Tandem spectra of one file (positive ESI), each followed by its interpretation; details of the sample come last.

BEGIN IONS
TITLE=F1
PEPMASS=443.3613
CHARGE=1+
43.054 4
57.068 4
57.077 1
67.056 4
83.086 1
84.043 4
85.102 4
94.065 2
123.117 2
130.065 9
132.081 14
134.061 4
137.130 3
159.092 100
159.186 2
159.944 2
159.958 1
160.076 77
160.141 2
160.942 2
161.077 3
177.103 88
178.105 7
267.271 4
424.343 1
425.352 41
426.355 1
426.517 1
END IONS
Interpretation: [M+H]+ of C28H46N2O2; a weak lead is C18 0 N-Acyl Serotonin, CCCCCCCCCCCCCCCCCC(=O)NCCc1c[nH]c2ccc(O)cc12 or something close to it. Likely class: Indoles and derivatives. Confidence 0.62. Eluted at 354 s.
Fragment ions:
  425.352: C28H45N2O+
  177.103: C10H13N2O+
  160.076: C10H10NO+
  159.092: C10H11N2+
  132.081: C9H10N+
  130.065: C9H8N+
  85.102: C6H13+
  43.054: C3H7+
Chance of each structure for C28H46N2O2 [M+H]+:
  C18 0 N-Acyl Serotonin, CCCCCCCCCCCCCCCCCC(=O)NCCc1c[nH]c2ccc(O)cc12 (0.62)
  something else (0.38)

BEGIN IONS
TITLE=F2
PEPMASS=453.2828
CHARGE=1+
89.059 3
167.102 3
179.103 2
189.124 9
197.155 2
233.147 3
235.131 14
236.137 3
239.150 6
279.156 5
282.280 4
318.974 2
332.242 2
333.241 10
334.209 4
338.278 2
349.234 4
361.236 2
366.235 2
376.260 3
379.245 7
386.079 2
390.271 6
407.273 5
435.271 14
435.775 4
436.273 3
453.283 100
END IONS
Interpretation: Mass differences fit H2O to 435.271. Low-mass fragments fit 89.059 C4H9O2+. Commonly read as 89.059 (polyethylene glycol unit), though other structures fit. Eluted at 313 s.

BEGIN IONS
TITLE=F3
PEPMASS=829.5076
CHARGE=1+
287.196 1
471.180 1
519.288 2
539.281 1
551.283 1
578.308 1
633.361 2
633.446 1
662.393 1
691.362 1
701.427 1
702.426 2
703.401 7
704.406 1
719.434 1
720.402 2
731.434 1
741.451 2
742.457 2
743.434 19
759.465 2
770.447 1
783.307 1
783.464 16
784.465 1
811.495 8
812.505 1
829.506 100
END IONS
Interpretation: Mass differences fit H2O to 811.495, C2H6O to 783.464. Eluted at 310 s.

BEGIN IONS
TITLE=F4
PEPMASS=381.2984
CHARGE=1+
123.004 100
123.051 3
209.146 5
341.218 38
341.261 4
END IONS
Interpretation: Composition C21H42NaO4+; not identified further. Another ion of the same compound would help confirm this. Some main peaks are unassigned, so the spectrum may be mixed. Eluted at 319 s.

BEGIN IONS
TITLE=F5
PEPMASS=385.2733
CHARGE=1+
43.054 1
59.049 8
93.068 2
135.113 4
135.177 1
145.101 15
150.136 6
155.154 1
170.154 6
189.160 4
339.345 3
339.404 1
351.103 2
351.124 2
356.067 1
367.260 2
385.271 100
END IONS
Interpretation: Tentative composition C25H37O3+. This scan alone may not settle the call. Eluted at 313 s.

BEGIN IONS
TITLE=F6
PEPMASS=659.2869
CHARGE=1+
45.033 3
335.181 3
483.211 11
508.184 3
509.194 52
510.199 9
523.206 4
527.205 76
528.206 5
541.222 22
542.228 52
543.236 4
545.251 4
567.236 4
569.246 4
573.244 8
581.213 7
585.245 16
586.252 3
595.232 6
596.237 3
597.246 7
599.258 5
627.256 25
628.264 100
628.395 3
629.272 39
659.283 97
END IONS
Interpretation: Ion C37H40N4NaO6+, likely [M+Na]+ of C37H40N4O6; structure open. Likely class: Tetrapyrroles and derivatives. Confidence 0.71. Eluted at 353 s.
Fragment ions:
  659.283: C37H40N4NaO6+ precursor
  629.272: C36H38N4NaO5+
  628.264: C36H37N4NaO5+•
  627.256: C36H36N4NaO5+
  599.258: C35H36N4NaO4+
  585.245: C34H34N4NaO4+
  573.244: C33H34N4NaO4+
  527.205: C31H28N4NaO3+
  523.206: C31H32NaO6+
  483.211: C29H32NaO5+
Chance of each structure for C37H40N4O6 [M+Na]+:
  C=CC1=C(C)C2=CC3=NC(=C(CC(=O)OC)C4=NC(=CC5=NC(=CC1=N2)C(C)=C5CC)C(C)=C4C(=O)OC)C(CCC(=O)OC)C3C (0.19)
  C=Cc1c2[nH]c(c1C)C=C1NC(=C3c4[nH]c(c(C)c4C(=O)C3C(=O)OC)C=c3[nH]c(c(C=O)c3CC)=C2)C(CCC(=O)OCC)C1C (0.19)
  something else (0.62)

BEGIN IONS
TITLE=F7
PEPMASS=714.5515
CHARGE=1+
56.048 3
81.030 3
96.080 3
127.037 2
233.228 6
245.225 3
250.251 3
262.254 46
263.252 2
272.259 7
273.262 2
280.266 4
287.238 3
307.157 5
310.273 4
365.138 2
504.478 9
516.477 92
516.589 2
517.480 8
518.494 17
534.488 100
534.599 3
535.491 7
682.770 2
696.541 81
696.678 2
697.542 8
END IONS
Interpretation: Tentatively the lipid HexCer 34:2;O3 (C40H75NO9, [M+H]+). Confidence 0.59. Eluted at 371 s.
Fragment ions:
  696.541: C40H74NO8+
  534.488: C34H64NO3+
  518.494: C34H64NO2+
  516.477: C34H62NO2+
  504.478: C33H62NO2+
  272.259: C16H34NO2+
  262.254: C18H32N+

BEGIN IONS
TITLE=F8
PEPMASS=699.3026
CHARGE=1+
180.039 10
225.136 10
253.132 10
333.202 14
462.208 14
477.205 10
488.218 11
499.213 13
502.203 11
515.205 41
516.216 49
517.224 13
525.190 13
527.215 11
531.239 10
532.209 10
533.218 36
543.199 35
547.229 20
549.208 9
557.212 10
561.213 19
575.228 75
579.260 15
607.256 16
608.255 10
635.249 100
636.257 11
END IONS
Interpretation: Ion C38H43N4O9+, likely [M+H]+ of C38H42N4O9; structure open. Likely class: Tetrapyrroles and derivatives. Confidence 0.76. Eluted at 303 s.
Fragment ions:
  635.249: C36H35N4O7+
  607.256: C35H35N4O6+
  575.228: C33H35O9+
  561.213: C32H33O9+
  557.212: C31H31N3O7+•
  549.208: C31H33O9+
  547.229: C32H35O8+
  543.199: C32H31O8+
  525.190: C32H29O7+
  516.216: C34H30NO4+
  515.205: C31H31O7+
  477.205: C32H29O4+
  462.208: C31H28NO3+
  333.202: C15H29N2O6+
  253.132: C16H17N2O+
  180.039: C7H6N3O3+

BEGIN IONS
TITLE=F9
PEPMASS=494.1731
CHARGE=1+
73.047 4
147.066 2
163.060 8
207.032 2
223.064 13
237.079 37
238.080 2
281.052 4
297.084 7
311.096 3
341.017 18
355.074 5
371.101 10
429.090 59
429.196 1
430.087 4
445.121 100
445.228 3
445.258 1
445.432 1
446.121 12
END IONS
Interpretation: Likely siloxane background ion. This scan alone may not settle the call. Confidence 0.93. Eluted at 337 s.

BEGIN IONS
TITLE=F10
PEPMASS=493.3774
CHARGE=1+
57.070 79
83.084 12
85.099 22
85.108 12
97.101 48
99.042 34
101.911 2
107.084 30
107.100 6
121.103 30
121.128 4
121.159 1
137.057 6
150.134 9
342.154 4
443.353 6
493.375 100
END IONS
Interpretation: Likely N-arachinoyl-5-hydroxytryptamide, CCCCCCCCCCCCCCCCCCCC(=O)NCCc1c[nH]c2ccc(O)cc12 or a close isomer (C30H50N2O2, [M+Na]+). Another ion of the same compound would help confirm this. Confidence 0.75. Eluted at 368 s.
Fragment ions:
  493.375: C30H50N2NaO2+ precursor
  137.057: C6H10NaO2+
  99.042: C3H8NaO2+
  97.101: C7H13+
  57.070: C4H9+

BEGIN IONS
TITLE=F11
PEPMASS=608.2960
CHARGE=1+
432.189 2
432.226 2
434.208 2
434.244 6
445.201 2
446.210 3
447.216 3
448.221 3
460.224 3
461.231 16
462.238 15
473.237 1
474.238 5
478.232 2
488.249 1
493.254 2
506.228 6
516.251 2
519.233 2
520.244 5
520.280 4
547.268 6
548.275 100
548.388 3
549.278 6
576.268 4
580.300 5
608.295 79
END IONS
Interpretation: Tentative composition C36H39N4O5+. What was isolated is the M+1 isotope of that ion. Confidence 0.61. Eluted at 345 s.

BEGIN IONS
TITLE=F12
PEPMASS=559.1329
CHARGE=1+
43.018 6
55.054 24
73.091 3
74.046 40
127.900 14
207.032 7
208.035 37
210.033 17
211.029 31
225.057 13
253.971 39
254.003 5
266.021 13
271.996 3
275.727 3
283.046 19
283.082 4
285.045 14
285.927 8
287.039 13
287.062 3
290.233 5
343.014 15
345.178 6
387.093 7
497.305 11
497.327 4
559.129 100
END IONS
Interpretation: Low-mass fragments fit 55.054 C4H7+, 43.018 C2H3O+. Eluted at 314 s.

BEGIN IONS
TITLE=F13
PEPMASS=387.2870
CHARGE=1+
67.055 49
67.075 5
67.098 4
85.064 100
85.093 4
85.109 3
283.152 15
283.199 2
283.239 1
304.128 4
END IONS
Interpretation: Ranked ion formulas (unconfirmed): C25H39O3+ 0.21. Low-mass fragments fit 67.055 C5H7+. Eluted at 302 s.

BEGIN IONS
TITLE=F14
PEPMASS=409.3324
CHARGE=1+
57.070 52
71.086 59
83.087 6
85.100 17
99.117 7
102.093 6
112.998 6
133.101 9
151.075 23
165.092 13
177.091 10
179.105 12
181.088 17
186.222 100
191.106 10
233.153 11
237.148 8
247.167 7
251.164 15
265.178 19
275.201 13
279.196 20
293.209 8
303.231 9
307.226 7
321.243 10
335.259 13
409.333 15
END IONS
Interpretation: Low-mass fragments fit 165.092 C10H13O2+, 133.101 C10H13+, 99.117 C7H15+, 85.100 C6H13+, 71.086 C5H11+, 57.070 C4H9+. Eluted at 328 s.

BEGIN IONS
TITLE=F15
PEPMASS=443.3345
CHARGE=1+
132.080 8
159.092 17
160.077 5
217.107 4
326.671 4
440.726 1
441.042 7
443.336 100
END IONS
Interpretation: Tentative composition C23H48NaO6+. This scan alone may not settle the call. Eluted at 374 s.

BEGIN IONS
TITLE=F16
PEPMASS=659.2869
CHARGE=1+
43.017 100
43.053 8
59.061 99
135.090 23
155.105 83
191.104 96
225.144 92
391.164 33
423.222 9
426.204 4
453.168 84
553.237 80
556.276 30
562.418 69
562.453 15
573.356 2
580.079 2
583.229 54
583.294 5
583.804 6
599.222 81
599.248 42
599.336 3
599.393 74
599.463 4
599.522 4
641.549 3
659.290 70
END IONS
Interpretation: Tentative composition C33H50NaO8P2+. Another ion of the same compound would help confirm this. Eluted at 301 s.

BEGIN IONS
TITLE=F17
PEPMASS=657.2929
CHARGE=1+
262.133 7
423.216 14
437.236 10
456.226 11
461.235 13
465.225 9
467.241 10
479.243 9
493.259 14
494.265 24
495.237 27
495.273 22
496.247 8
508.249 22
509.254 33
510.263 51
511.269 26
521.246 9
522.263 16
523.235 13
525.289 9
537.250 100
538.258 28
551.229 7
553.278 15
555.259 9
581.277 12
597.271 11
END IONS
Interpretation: Tentative composition C36H41N4O8+. Confidence 0.71. Eluted at 324 s.
Fragment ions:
  597.271: C34H37N4O6+
  581.277: C34H37N4O5+
  555.259: C32H35N4O5+
  551.229: C32H31N4O5+
  538.258: C34H36NO5+
  522.263: C34H36NO4+
  510.263: C33H36NO4+
  508.249: C33H34NO4+
  496.247: C32H34NO4+
  461.235: C30H29N4O+
  456.226: C28H30N3O3+
  262.133: C17H16N3+

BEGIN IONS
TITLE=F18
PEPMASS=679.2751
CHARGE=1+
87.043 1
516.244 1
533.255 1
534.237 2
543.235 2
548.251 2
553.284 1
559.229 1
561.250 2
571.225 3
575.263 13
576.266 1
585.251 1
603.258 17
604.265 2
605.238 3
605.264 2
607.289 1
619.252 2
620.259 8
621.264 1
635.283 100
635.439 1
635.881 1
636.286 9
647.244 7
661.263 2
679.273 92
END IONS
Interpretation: Tentative composition C36H40N4NaO8+. Confidence 0.50. Eluted at 323 s.
Fragment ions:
  679.273: C36H40N4NaO8+ precursor
  647.244: C35H36N4NaO7+
  635.283: C35H40N4NaO6+
Chance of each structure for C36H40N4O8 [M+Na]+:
  Cc1c2[nH]c(c1CCC(=O)O)C=c1[nH]c(c(CCC(=O)O)c1C)=Cc1[nH]c(c(CCC(=O)O)c1C)C=c1[nH]c(c(CCC(=O)O)c1C)=C2 (0.08)
  CCc1c(C)c2cc3[nH]c(cc4nc(c(CC(=O)OC)c5nc(cc1[nH]2)C(C)=C5C(=O)OC)C(CCC(=O)OC)C4C)c(C)c3C(=O)O (0.04)
  something else (0.88)

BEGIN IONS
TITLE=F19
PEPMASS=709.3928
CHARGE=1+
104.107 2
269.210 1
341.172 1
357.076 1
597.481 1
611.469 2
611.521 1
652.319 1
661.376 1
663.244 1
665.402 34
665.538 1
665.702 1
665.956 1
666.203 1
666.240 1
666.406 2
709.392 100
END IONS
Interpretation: Mass differences fit CO2 to 665.402. Low-mass fragments fit 104.107 C5H14NO+. Eluted at 356 s.

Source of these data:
Organism or sample type: Thapsia garganica
Preparation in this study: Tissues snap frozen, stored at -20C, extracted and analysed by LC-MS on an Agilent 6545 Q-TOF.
Dataset: Thapsia Chemical Defense
MassIVE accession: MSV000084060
